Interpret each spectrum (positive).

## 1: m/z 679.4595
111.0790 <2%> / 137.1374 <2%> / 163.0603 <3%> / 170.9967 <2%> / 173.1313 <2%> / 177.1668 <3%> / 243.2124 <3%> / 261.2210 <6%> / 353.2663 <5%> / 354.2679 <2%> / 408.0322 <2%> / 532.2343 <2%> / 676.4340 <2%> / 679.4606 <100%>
Best ion formula, uncertain: C33H68NaO12+. Another ion of the same compound would help confirm this. Retention time: 6.4 min.

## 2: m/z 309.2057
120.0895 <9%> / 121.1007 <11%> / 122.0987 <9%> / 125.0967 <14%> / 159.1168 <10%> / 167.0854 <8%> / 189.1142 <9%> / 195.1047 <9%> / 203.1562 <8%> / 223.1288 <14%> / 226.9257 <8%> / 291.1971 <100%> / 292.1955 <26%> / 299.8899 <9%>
Best ion formula, uncertain: C18H29O4+. Retention time: 6.5 min.
Peak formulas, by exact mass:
291.1971 C18H27O3+ loss of H2O
167.0854 C13H11+
159.1168 C12H15+
125.0967 C8H13O+
121.1007 C9H13+

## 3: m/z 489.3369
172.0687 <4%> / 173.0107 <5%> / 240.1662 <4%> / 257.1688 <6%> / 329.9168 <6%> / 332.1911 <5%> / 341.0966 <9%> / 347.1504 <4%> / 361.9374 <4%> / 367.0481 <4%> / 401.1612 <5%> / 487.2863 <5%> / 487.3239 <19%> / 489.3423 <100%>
Best ion formula, uncertain: C24H50NaO8+. Another ion of the same compound would help confirm this. Retention time: 6.5 min.

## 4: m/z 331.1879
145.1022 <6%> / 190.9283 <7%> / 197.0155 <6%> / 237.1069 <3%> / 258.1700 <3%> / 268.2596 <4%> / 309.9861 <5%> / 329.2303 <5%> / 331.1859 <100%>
Best ion formula, uncertain: C18H28NaO4+. Another ion of the same compound would help confirm this. Retention time: 6.5 min.

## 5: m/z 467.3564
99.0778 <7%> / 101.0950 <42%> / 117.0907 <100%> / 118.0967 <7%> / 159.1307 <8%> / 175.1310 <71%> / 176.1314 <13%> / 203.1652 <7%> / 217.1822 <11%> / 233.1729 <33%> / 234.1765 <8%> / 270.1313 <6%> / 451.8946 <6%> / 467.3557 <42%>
C24H51O8+; most likely C24H50O8 as [M+H]+. No structure assigned. Retention time: 6.5 min.
Peak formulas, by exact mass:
467.3557 C24H51O8+ (precursor)
233.1729 C12H25O4+
203.1652 C11H23O3+
175.1310 C9H19O3+
117.0907 C6H13O2+
101.0950 C6H13O+
Ranked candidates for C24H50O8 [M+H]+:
CCCOC(C)COC(C)COC(C)COC(C)COC(C)COC(C)COC(C)CO: 21%
none of these: 79%

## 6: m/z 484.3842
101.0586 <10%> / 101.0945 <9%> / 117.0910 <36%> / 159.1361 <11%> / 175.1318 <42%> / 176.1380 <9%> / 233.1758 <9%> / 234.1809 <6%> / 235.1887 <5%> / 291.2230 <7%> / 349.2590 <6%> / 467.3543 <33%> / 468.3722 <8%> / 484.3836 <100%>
Best ion formula, uncertain: C24H54NO8+. Another ion of the same compound would help confirm this. Retention time: 6.5 min.
Peak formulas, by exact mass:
484.3836 C24H54NO8+ (precursor)
467.3543 C24H51O8+ loss of NH3
235.1887 C12H27O4+
233.1758 C12H25O4+
175.1318 C9H19O3+
117.0910 C6H13O2+
101.0945 C6H13O+
101.0586 C5H9O2+

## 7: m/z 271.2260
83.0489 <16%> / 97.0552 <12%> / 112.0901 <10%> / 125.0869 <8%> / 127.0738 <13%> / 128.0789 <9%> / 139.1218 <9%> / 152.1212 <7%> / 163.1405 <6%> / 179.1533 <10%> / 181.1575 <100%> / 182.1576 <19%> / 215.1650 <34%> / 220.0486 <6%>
Best ion formula, uncertain: C16H31O3+. Retention time: 6.6 min.
Peak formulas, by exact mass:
215.1650 C12H23O3+ loss of C4H8
181.1575 C12H21O+ loss of C4H10O2
127.0738 C7H11O2+
83.0489 C5H7O+

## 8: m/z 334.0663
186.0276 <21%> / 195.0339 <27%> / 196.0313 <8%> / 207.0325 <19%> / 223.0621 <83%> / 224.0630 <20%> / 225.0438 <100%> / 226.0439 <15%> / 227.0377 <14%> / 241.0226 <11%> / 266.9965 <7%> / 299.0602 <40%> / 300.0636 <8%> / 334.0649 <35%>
Reads as siloxane background ion. Retention time: 6.6 min.

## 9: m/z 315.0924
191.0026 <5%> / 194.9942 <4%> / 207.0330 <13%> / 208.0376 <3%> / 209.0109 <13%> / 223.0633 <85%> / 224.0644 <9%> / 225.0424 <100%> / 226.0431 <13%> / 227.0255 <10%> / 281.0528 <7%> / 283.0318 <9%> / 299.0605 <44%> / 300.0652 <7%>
Reads as siloxane background ion. Retention time: 6.6 min.

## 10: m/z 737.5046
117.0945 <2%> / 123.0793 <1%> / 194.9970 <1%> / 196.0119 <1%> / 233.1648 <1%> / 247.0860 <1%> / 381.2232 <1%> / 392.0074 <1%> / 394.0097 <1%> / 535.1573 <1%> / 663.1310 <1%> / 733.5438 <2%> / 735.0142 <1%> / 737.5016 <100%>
Composition C36H74NaO13+; not identified further. Another ion of the same compound would help confirm this. Retention time: 6.8 min.

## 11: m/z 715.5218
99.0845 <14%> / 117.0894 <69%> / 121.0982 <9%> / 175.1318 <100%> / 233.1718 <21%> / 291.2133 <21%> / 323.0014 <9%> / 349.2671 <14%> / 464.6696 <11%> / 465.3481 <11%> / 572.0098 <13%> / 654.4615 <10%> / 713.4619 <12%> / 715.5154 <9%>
[M+H]+ of C36H74O13, probably PPG (12), CC(O)COC(C)COC(C)COC(C)COC(C)COC(C)COC(C)COC(C)COC(C)COC(C)COC(C)COC(C)CO. Class: Organooxygen compounds. Retention time: 6.8 min.
Peak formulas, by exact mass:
715.5154 C36H75O13+ (precursor)
291.2133 C15H31O5+
175.1318 C9H19O3+
117.0894 C6H13O2+
Ranked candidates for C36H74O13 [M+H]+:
PPG (12), CC(O)COC(C)COC(C)COC(C)COC(C)COC(C)COC(C)COC(C)COC(C)COC(C)COC(C)COC(C)CO: 83%
none of these: 17%

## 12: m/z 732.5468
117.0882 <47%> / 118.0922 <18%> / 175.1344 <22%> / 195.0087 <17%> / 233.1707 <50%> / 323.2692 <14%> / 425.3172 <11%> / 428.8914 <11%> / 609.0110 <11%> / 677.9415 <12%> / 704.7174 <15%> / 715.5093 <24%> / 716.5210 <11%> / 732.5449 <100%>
Best ion formula, uncertain: C36H78NO13+. Retention time: 6.8 min.

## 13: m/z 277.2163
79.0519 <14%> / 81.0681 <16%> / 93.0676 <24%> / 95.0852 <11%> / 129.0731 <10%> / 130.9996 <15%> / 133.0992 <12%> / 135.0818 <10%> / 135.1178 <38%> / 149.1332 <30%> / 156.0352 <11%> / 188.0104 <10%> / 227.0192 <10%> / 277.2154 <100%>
Composition C18H29O2+; not identified further. Retention time: 6.9 min.

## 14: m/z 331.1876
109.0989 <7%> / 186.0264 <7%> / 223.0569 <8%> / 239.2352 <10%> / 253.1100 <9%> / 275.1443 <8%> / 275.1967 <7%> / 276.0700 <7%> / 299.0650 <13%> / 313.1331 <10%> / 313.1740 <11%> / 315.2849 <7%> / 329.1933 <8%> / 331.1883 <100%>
Best ion formula, uncertain: C18H28NaO4+. Another ion of the same compound would help confirm this. Retention time: 6.9 min.

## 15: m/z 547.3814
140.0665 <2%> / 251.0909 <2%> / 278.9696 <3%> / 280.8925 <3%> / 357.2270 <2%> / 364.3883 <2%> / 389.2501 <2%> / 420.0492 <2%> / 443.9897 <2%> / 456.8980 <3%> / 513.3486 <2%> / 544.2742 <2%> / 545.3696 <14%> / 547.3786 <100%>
Best ion formula, uncertain: C27H56NaO9+. Another ion of the same compound would help confirm this. Retention time: 7.1 min.

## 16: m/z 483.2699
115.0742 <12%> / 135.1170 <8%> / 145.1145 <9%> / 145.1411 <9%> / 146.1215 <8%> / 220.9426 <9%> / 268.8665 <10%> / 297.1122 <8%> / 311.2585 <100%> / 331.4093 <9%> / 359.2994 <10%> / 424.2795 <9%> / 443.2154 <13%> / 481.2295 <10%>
C22H44O9P+; most likely C22H43O9P as [M+H]+. No structure assigned. Class: Glycerophospholipids. A better scan would help confirm this. Retention time: 7.1 min.
Peak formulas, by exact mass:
311.2585 C19H35O3+
135.1170 C10H15+
115.0742 C6H11O2+

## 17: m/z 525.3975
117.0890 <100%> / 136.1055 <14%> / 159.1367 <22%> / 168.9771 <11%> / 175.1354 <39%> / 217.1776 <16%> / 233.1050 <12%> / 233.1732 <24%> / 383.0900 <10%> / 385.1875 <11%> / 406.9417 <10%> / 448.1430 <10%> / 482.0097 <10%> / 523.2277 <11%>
Best ion formula, uncertain: C27H57O9+. A better scan would help confirm this. Much of the strong signal is not assigned to this ion. Retention time: 7.1 min.

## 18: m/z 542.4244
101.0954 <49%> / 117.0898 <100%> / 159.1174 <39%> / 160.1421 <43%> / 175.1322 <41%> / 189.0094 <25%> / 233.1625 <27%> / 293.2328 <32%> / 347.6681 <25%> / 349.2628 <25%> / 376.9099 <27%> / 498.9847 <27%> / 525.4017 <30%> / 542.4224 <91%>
Best ion formula, uncertain: C27H60NO9+. Another ion of the same compound would help confirm this. Much of the strong signal is not assigned to this ion. Retention time: 7.1 min.

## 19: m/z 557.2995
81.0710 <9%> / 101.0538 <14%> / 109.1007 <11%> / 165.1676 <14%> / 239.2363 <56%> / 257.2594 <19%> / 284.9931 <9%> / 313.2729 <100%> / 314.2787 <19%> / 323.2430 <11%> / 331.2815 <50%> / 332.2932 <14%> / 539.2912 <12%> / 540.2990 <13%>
Probably SQMG 16:0, C25H48O11S, as [M+H]+. Retention time: 7.1 min.
Peak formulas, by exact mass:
539.2912 C25H47O10S+ loss of H2O
331.2815 C19H39O4+
323.2430 C16H35O6+
313.2729 C19H37O3+
239.2363 C16H31O+
109.1007 C8H13+
81.0710 C6H9+

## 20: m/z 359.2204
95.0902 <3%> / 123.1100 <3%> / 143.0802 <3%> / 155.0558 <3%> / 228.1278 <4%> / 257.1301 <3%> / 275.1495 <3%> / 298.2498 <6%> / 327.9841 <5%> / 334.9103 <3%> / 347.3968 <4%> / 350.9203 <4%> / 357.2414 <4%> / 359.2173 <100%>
Best ion formula, uncertain: C20H32NaO4+. A better scan would help confirm this. Retention time: 7.2 min.

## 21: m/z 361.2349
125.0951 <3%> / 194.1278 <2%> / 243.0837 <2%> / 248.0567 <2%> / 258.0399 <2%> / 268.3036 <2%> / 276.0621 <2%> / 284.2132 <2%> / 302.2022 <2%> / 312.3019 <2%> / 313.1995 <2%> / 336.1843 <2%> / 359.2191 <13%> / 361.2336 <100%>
Best ion formula, uncertain: C20H34NaO4+. A better scan would help confirm this. Retention time: 7.2 min.

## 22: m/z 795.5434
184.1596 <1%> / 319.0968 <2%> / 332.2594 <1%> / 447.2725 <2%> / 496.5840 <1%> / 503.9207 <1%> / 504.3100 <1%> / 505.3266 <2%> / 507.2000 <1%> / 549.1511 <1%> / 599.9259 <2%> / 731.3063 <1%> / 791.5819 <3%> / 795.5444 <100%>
Best ion formula, uncertain: C39H80NaO14+. Another ion of the same compound would help confirm this. Retention time: 7.2 min.

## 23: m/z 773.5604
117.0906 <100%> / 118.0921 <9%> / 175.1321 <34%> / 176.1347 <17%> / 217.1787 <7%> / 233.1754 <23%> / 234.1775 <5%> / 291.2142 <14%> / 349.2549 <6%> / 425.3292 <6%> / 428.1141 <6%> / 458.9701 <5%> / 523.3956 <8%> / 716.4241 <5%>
C39H81O14+; most likely C39H80O14 as [M+H]+. No structure assigned. Class: Organooxygen compounds. Retention time: 7.3 min.
Peak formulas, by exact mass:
349.2549 C18H37O6+
291.2142 C15H31O5+
233.1754 C12H25O4+
217.1787 C12H25O3+
175.1321 C9H19O3+
117.0906 C6H13O2+
Ranked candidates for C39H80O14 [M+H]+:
CC(O)COC(C)COC(C)COC(C)COC(C)COC(C)COC(C)COC(C)COC(C)COC(C)COC(C)COC(C)COC(C)CO: 38%
none of these: 62%

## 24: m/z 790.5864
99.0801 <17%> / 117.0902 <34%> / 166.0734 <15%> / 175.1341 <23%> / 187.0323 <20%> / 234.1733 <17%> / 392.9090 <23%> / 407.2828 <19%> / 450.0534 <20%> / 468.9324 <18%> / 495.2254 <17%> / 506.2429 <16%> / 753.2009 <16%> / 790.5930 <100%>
Best ion formula, uncertain: C39H84NO14+. Another ion of the same compound would help confirm this. Retention time: 7.3 min.

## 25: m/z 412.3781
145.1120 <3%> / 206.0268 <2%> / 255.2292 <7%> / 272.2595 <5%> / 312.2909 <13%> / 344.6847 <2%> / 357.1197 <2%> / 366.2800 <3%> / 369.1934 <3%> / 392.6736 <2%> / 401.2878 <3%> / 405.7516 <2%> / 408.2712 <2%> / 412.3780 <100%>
Best ion formula, uncertain: C25H50NO3+. Retention time: 7.4 min.

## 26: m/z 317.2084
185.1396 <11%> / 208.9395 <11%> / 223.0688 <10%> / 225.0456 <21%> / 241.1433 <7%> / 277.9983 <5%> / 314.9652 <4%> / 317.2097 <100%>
Best ion formula, uncertain: C18H30NaO3+. Another ion of the same compound would help confirm this. Retention time: 7.4 min.

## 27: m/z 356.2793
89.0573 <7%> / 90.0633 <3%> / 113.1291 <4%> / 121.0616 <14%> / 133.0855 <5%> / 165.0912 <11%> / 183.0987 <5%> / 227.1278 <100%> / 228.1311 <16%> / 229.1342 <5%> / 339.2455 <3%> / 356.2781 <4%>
Best ion formula, uncertain: C20H38NO4+. A better scan would help confirm this. Retention time: 7.5 min.
Peak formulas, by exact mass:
356.2781 C20H38NO4+ (precursor)
227.1278 C12H19O4+
165.0912 C10H13O2+

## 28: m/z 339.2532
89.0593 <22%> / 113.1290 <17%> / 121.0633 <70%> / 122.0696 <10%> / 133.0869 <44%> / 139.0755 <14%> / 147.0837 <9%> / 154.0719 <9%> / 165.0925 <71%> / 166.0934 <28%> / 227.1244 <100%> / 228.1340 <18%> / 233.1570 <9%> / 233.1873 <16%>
Best ion formula, uncertain: C20H35O4+. Another ion of the same compound would help confirm this. Retention time: 7.5 min.

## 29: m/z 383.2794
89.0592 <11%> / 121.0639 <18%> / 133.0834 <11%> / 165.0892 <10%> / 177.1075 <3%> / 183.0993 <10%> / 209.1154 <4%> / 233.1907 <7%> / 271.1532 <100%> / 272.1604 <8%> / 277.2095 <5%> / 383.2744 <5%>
Tentatively Triton X-45(n=4), CC(C)(C)CC(C)(C)c1ccc(OCCOCCOCCOCCO)cc1 (C22H38O5, [M+H]+). Class: Benzene and substituted derivatives. Retention time: 7.5 min.
Peak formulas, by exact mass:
383.2744 C22H39O5+ (precursor)
271.1532 C14H23O5+
233.1907 C16H25O+
209.1154 C12H17O3+
165.0892 C10H13O2+
121.0639 C8H9O+
Ranked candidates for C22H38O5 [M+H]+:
Triton X-45(n=4), CC(C)(C)CC(C)(C)c1ccc(OCCOCCOCCOCCO)cc1: 64%
none of these: 36%

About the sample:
Organism: Citrus sinensis
Instrument: maXis 4G
Study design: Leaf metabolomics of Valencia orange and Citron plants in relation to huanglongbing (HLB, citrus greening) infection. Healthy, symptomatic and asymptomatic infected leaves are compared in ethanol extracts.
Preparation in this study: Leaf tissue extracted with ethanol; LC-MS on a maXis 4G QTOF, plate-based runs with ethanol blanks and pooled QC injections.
Strain: Valencia orange
Material: leaf
Extract: ethanol
Project: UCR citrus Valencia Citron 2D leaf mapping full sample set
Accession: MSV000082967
